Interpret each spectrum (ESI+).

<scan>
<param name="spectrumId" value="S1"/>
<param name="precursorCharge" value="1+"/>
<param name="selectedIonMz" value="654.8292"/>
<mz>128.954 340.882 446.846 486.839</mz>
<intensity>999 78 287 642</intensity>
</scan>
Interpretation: Reads as inorganic or metal-containing ion. Observed at 24.9 min. Energy setting: 35.

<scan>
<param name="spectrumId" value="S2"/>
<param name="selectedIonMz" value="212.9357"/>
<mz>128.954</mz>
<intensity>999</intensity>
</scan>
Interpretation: Reads as inorganic or metal-containing ion. Observed at 24.9 min. Energy setting: 35.

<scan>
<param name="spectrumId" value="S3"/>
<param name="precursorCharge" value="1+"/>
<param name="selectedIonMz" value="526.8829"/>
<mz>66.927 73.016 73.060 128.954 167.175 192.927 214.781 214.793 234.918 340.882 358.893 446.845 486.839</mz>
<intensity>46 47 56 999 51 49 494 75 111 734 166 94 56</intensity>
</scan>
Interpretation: Reads as inorganic or metal-containing ion. Observed at 24.9 min. Energy setting: 35.

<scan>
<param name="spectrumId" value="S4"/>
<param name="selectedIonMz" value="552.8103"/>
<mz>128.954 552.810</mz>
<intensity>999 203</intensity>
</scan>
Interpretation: Reads as inorganic or metal-containing ion. Observed at 24.9 min. Energy setting: 35.

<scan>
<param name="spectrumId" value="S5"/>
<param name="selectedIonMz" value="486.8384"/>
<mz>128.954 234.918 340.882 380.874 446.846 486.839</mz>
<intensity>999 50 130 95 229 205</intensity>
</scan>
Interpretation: Reads as inorganic or metal-containing ion. The spectrum may be mixed. Observed at 24.9 min. Energy setting: 35.

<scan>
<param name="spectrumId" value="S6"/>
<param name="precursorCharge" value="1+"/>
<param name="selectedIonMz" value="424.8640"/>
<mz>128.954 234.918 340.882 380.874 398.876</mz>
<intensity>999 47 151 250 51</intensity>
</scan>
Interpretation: Reads as inorganic or metal-containing ion. Observed at 24.9 min. Energy setting: 35.

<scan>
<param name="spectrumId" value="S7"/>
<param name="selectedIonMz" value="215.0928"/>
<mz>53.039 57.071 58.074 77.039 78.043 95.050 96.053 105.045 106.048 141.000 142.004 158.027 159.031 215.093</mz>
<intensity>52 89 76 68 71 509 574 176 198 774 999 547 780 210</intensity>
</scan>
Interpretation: Neutral losses: C4H8 to 159.031. Small ions: 105.045 C6H5N2+, 95.050 C6H7O+, 77.039 C6H5+. No confident formula. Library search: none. Observed at 24.9 min. Energy setting: 35.

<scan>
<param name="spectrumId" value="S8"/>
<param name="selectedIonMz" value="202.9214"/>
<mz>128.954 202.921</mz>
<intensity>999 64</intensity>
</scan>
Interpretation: Reads as inorganic or metal-containing ion. A better scan would help confirm this. Observed at 24.9 min. Energy setting: 35.

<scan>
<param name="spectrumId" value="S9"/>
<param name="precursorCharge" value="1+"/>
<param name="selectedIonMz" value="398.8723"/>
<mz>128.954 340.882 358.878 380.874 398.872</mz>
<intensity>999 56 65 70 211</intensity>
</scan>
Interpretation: Reads as inorganic or metal-containing ion. Observed at 24.9 min. Energy setting: 35.

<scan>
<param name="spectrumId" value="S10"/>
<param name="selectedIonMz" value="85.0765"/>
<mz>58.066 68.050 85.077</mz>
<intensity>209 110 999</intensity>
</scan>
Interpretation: Tentative composition C4H9N2+. Observed at 24.9 min. Energy setting: 35.
Assigned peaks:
- 58.066 C3H8N+ (HCN lost)
- 68.050 C4H6N+ (NH3 lost)
- 85.077 precursor

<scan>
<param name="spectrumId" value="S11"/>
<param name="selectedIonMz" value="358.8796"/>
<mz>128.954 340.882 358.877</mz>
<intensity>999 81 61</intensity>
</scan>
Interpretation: Reads as inorganic or metal-containing ion. The spectrum may be mixed. Observed at 24.9 min. Energy setting: 35.

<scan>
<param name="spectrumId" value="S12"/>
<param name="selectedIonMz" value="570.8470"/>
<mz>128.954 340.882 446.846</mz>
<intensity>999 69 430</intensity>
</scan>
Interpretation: Reads as inorganic or metal-containing ion. Observed at 24.9 min. Energy setting: 35.

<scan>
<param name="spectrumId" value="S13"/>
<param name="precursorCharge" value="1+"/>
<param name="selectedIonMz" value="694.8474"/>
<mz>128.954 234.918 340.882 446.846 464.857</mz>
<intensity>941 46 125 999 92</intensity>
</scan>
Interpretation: Reads as inorganic or metal-containing ion. Observed at 24.9 min. Energy setting: 35.

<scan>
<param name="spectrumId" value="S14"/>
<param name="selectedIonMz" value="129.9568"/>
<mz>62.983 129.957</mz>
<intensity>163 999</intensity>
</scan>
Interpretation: Reads as inorganic or metal-containing ion. Observed at 24.9 min. Energy setting: 35.

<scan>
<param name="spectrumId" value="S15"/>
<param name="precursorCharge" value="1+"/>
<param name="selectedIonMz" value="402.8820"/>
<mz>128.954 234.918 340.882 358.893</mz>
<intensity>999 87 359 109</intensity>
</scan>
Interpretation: Reads as inorganic or metal-containing ion. Observed at 24.9 min. Energy setting: 35.

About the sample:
MS platform: Q Exactive
Study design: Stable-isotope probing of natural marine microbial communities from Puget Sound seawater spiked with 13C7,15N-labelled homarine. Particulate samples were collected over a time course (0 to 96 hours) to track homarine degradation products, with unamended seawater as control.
Method: HILIC positive mode DDA
Material: marine particulate matter on filter
Dose: 90 nM
Treatment: 13C7,15N-labelled homarine
Latitude and longitude as deposited: 48.15 N, 123.01 W
Setting: Puget Sound seawater, 8 m depth, summer
Time: 12 hours
Project: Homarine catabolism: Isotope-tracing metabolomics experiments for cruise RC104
